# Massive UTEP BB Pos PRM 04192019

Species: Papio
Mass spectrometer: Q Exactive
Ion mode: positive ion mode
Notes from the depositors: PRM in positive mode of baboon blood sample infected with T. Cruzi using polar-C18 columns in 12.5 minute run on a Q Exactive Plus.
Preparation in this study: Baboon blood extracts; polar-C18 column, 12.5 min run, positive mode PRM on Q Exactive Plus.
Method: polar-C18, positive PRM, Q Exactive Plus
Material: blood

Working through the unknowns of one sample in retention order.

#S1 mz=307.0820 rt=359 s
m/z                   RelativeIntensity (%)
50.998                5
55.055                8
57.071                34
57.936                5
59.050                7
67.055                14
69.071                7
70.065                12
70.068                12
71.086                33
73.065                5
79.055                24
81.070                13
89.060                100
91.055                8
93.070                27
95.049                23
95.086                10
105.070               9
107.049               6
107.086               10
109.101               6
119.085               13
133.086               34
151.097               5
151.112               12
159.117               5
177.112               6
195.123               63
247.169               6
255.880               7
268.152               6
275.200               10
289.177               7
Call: Fragments with one fitting formula: 89.060 C4H9O2+, 71.086 C5H11+, 57.071 C4H9+. Commonly read as 89.060 (polyethylene glycol unit), though other structures fit. No formula scored well. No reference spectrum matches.

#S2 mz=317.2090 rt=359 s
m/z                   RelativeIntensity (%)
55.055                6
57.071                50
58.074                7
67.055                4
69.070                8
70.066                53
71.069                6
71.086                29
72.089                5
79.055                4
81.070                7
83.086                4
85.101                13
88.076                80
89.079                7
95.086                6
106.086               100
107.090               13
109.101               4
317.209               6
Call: Fragments with one fitting formula: 106.086 C4H12NO2+, 88.076 C4H10NO+, 70.066 C4H8N+. Commonly read as 70.066 (proline immonium), though other structures fit. No formula scored well. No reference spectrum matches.

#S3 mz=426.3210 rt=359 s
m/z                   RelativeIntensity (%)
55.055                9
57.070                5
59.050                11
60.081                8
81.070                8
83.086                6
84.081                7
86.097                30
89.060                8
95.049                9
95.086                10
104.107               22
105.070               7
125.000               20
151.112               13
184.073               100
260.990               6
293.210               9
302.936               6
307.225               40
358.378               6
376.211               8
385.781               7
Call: Fragments with one fitting formula: 104.107 C5H14NO+, 86.097 C5H12N+, 59.050 C3H7O+. Commonly read as 104.107 (choline), though other structures fit. No formula scored well. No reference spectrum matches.

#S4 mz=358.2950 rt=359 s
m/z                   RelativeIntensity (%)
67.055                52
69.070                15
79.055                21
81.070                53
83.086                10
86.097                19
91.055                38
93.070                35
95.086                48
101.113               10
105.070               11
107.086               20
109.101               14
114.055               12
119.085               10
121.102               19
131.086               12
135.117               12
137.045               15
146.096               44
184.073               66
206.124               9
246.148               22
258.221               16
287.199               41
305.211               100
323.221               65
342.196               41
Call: Fragments with one fitting formula: 95.086 C7H11+, 81.070 C6H9+, 67.055 C5H7+. No formula scored well. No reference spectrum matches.

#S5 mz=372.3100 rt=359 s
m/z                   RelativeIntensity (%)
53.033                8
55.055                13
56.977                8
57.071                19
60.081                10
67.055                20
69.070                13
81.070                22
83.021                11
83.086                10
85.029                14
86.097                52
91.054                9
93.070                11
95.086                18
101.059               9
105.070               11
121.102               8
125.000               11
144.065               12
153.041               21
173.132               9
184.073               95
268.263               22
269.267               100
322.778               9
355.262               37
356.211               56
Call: Fragments with one fitting formula: 86.097 C5H12N+, 81.070 C6H9+, 67.055 C5H7+. No formula scored well. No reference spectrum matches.

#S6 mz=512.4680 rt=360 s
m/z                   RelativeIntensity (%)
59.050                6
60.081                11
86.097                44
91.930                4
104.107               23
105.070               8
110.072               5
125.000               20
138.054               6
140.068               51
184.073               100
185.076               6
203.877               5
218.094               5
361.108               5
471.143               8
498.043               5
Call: Fragments with one fitting formula: 104.107 C5H14NO+, 86.097 C5H12N+, 60.081 C3H10N+. Commonly read as 104.107 (choline), though other structures fit. No formula scored well. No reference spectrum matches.

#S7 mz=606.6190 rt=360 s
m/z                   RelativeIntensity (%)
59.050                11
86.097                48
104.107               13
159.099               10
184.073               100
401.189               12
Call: Fragments with one fitting formula: 104.107 C5H14NO+, 86.097 C5H12N+, 59.050 C3H7O+. No formula scored well. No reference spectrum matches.

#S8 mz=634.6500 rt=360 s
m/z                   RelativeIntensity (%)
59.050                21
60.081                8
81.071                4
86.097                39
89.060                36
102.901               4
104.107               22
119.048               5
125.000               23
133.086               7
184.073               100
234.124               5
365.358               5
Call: Fragments with one fitting formula: 104.107 C5H14NO+, 89.060 C4H9O2+, 86.097 C5H12N+. Commonly read as 104.107 (choline), 89.060 (polyethylene glycol unit), though other structures fit. No formula scored well. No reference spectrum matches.

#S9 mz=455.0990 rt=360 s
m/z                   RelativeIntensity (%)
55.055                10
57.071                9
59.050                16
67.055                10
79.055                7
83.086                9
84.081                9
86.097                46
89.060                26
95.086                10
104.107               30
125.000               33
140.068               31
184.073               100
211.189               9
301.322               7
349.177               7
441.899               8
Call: Fragments with one fitting formula: 104.107 C5H14NO+, 89.060 C4H9O2+, 86.097 C5H12N+. Commonly read as 104.107 (choline), 89.060 (polyethylene glycol unit), though other structures fit. Tentative formulas, best first: C17H20N4O9P+, score 0.08. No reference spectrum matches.

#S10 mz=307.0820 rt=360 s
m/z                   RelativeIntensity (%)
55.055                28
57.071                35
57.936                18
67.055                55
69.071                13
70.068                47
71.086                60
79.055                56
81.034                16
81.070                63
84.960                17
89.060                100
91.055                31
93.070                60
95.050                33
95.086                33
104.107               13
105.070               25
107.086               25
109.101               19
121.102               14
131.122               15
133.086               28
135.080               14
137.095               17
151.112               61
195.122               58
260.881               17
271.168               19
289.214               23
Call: Ion formula probably C15H15O7+. The call may need more than this one scan. Confidence 0.65.

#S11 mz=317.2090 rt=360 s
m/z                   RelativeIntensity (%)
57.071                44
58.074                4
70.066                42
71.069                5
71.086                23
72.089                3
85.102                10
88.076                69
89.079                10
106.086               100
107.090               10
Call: Fragments with one fitting formula: 106.086 C4H12NO2+, 88.076 C4H10NO+, 57.071 C4H9+. No formula scored well. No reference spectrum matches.

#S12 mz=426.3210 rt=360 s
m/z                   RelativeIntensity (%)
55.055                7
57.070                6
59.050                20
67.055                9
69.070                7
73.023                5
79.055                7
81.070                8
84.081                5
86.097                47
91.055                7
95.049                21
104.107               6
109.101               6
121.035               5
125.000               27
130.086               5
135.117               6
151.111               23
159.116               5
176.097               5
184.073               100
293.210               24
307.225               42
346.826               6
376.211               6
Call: Fragments with one fitting formula: 86.097 C5H12N+, 67.055 C5H7+, 59.050 C3H7O+. No formula scored well. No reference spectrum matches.

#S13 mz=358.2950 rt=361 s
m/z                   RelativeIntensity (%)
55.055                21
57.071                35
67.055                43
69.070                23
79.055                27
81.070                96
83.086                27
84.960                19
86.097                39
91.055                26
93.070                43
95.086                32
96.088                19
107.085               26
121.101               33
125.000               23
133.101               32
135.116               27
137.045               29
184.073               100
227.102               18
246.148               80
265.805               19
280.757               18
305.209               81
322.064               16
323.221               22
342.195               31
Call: Fragments with one fitting formula: 93.070 C7H9+, 81.070 C6H9+, 67.055 C5H7+. No formula scored well. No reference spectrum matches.

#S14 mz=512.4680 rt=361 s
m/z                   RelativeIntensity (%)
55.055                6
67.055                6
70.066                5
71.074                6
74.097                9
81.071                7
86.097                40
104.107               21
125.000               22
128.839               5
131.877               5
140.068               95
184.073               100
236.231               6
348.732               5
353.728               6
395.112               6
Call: Fragments with one fitting formula: 104.107 C5H14NO+, 86.097 C5H12N+, 74.097 C4H12N+. Commonly read as 104.107 (choline), though other structures fit. No formula scored well. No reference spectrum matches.

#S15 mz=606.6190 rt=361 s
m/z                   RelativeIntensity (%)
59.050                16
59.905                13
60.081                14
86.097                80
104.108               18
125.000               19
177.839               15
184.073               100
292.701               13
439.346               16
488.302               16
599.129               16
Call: Fragments with one fitting formula: 104.108 C5H14NO+, 86.097 C5H12N+, 59.050 C3H7O+. Commonly read as 104.108 (choline), though other structures fit. No formula scored well. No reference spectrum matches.

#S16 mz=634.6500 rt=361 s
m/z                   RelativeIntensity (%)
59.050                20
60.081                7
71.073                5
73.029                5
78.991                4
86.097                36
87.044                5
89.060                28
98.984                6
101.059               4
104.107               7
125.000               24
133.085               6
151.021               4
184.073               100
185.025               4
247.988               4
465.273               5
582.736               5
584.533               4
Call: Fragments with one fitting formula: 89.060 C4H9O2+, 86.097 C5H12N+, 59.050 C3H7O+. Commonly read as 89.060 (polyethylene glycol unit), though other structures fit. No formula scored well. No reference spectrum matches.
